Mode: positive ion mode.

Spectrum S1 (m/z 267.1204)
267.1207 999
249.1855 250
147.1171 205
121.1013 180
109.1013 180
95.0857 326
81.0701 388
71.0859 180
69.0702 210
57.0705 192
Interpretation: Ion formula probably C12H20NaO5+. This spectrum alone may not be enough to confirm it. (p = 0.55). Retention 4.7 min.
Annotated peaks: 267.1207 C12H20NaO5+ (precursor); 147.1171 C11H15+; 121.1013 C9H13+; 109.1013 C8H13+; 95.0857 C7H11+; 81.0701 C6H9+; 71.0859 C5H11+; 69.0702 C5H9+; 57.0705 C4H9+

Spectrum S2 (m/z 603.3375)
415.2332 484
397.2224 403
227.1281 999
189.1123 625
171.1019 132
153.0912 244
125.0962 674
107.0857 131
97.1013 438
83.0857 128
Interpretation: Ion formula probably C30H51O12+. Retention 4.7 min.
Annotated peaks: 415.2332 C21H35O8+; 397.2224 C21H33O7+; 227.1281 C12H19O4+; 189.1123 C9H17O4+; 171.1019 C9H15O3+; 153.0912 C9H13O2+; 125.0962 C8H13O+; 107.0857 C8H11+; 97.1013 C7H13+; 83.0857 C6H11+

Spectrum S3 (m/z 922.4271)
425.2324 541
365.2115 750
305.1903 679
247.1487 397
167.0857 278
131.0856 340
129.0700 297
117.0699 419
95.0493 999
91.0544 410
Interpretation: Low-mass fragments fit 131.0856 C10H11+, 129.0700 C10H9+, 117.0699 C9H9+, 95.0493 C6H7O+, 91.0544 C7H7+. Often a marker: 91.0544 (benzyl or tropylium); isomers are possible. Retention 4.7 min.

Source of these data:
Species: Homo sapiens
MS platform: Q Exactive
Run details: clinical group: Staphylococcus aureus device infection; extract: methanol-water (4:1); material: saliva swab; method: C18 reverse phase, positive ESI, Q Exactive; time: day 7; treatment: bacteriophage therapy with antibiotics
Study: Bacteriophage
Accession: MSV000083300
